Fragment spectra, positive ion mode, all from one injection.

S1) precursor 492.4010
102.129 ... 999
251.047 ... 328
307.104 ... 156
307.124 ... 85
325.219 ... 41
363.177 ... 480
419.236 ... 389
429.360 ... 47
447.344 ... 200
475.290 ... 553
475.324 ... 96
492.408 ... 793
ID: Losses from the precursor: C2H7N to 447.344. Small ions: 102.129 C6H16N+. Formula: undetermined. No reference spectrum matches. Observed at 5.6 min.

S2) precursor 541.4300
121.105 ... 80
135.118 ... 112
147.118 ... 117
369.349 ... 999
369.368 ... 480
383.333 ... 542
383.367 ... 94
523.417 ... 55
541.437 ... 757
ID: Small ions: 147.118 C11H15+, 135.118 C10H15+. Formula: undetermined. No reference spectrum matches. Observed at 5.7 min.

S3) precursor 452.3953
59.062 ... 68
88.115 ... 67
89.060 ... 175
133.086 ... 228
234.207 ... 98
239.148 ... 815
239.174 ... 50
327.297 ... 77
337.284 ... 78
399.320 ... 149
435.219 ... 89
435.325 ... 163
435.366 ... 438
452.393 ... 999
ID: Small ions: 89.060 C4H9O2+, 59.062 C2H7N2+. Formula: undetermined. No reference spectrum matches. Observed at 3.4 min.

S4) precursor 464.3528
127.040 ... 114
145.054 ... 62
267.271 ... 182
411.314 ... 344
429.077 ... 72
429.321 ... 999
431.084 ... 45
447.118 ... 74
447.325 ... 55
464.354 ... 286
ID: Losses from the precursor: H2O + NH3 to 429.321. Small ions: 127.040 C6H7O3+. Formula: undetermined. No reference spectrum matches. Observed at 3.0 min.

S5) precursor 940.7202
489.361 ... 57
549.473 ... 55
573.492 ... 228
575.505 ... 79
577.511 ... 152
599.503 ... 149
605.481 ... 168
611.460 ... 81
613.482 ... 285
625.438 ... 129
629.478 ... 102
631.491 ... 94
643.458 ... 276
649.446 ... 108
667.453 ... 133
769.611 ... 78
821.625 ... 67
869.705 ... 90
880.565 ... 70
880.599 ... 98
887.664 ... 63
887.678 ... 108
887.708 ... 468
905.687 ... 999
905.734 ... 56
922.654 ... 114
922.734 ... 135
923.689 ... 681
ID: Tentative composition C55H99NNaO9+. This ion alone may not settle the call. Observed at 7.6 min.
Assigned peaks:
  769.611: C52H81O4+
  667.453: C39H64NaO7+
  577.511: C36H67NO4+•
  573.492: C37H65O4+
  549.473: C31H65O7+
  489.361: C30H49O5+

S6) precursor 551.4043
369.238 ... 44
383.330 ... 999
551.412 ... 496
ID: Tentative formulas, best first: C31H55N2O6+, score 0.13. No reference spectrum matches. Observed at 5.1 min.

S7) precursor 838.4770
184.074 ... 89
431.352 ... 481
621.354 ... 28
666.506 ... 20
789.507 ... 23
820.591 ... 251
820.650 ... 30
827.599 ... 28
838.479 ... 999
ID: Tentative composition C48H69KN3O7+. This ion alone may not settle the call. Observed at 5.4 min.
Assigned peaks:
  838.479: precursor
  184.074: C7H15KNO2+

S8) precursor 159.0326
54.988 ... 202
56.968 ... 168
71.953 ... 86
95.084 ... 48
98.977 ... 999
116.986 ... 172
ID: Reads as inorganic or metal-containing ion. Observed at 3.6 min.

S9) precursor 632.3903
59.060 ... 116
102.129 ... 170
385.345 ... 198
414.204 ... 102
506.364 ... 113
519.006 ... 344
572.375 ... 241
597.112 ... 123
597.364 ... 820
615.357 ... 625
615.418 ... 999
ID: Losses from the precursor: C2H4O2 to 572.375. Small ions: 102.129 C6H16N+, 59.060 C2H7N2+. Formula: undetermined. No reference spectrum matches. Observed at 3.2 min.

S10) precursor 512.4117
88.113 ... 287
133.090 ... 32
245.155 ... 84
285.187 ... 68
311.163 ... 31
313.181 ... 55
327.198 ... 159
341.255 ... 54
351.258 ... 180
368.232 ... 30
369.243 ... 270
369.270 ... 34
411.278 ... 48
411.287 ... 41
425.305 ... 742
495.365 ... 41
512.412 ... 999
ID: Small ions: 88.113 C5H14N+. Tentative formulas, best first: C33H54NO3+, score 0.28. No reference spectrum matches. Observed at 4.3 min.

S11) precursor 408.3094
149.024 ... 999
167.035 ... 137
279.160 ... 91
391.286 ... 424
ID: Ion C24H42NO4+, likely [M+NH4]+ of C24H38O4; structure open. Observed at 5.5 min.
Structure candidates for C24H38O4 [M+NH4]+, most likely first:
  Bis(2-ethylhexyl) terephthalate, CCCCC(CC)COC(=O)c1ccc(C(=O)OCC(CC)CCCC)cc1 0.30
  bis(2-ethylhexyl) benzene-1,3-dicarboxylate, CCCCC(CC)COC(=O)c1cccc(C(=O)OCC(CC)CCCC)c1 0.09
  dioctyl benzene-1,4-dicarboxylate, CCCCCCCCOC(=O)c1ccc(C(=O)OCCCCCCCC)cc1 0.06
  bis(6-methylheptyl) benzene-1,3-dicarboxylate, CC(C)CCCCCOC(=O)c1cccc(C(=O)OCCCCCC(C)C)c1 0.04
  dioctyl benzene-1,3-dicarboxylate, CCCCCCCCOC(=O)c1cccc(C(=O)OCCCCCCCC)c1 0.04
  not listed 0.47
Assigned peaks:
  391.286: C24H39O4+ (loss of NH3)
  279.160: C16H23O4+
  167.035: C8H7O4+
  149.024: C8H5O3+

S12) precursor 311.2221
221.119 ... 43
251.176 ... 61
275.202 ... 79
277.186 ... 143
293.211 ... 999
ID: A weak lead: FA 18:3;O2, C18H30O4, [M+H]+. Observed at 8.8 min.
Assigned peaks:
  293.211: C18H29O3+ (loss of H2O)
  275.202: C18H27O2+ (loss of 2 H2O)

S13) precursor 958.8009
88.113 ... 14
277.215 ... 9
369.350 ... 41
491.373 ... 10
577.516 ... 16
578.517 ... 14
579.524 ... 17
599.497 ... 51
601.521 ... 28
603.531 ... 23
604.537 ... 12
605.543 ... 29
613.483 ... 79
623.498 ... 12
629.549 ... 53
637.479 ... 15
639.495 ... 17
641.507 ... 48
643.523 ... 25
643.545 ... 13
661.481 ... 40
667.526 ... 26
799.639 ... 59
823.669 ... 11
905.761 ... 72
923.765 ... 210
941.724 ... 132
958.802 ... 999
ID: Losses from the precursor: H2O + NH3 to 923.765. Small ions: 88.113 C5H14N+. Formula: undetermined. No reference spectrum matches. Observed at 9.0 min.

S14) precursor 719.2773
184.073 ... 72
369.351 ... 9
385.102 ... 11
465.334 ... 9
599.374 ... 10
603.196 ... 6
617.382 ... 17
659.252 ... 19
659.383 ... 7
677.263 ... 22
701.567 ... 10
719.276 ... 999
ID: Tentative formulas, best first: C32H47O18+, score 0.18. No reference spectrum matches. Observed at 4.8 min.

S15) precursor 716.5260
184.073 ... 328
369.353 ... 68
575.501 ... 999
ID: Tentative composition C39H75NO8P+. Observed at 6.5 min.
Assigned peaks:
  575.501: C37H67O4+
  369.353: C27H45+
  184.073: C5H15NO4P+

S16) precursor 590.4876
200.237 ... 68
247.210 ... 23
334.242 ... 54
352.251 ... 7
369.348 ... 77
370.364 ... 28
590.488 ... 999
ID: Tentative composition C35H69KNO3+. This ion alone may not settle the call. Observed at 7.2 min.

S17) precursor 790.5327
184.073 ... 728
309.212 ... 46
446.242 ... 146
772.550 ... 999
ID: Tentative composition C45H77NO8P+. Observed at 3.3 min.

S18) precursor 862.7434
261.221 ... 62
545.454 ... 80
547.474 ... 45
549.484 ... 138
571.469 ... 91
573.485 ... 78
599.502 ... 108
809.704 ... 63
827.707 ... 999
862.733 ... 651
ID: Ion C53H100NO7+, likely [M+NH4]+ of C53H96O7; structure open. Observed at 8.9 min.

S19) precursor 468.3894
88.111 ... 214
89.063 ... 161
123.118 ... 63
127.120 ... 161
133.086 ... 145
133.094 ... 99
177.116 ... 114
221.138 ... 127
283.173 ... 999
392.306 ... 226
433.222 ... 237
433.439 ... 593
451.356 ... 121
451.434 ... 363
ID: Small ions: 123.118 C9H15+, 88.111 C5H14N+. Formula: undetermined. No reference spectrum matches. Observed at 5.5 min.

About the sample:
Organism: Rattus norvegicus
Study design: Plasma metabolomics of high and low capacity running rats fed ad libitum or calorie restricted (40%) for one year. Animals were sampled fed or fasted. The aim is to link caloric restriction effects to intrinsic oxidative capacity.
This injection: method: reversed phase LC-QTOF; treatment: caloric restriction 40%; material: plasma; feeding state: Fed; genotype: high capacity runner; time: 52 weeks of diet
Title: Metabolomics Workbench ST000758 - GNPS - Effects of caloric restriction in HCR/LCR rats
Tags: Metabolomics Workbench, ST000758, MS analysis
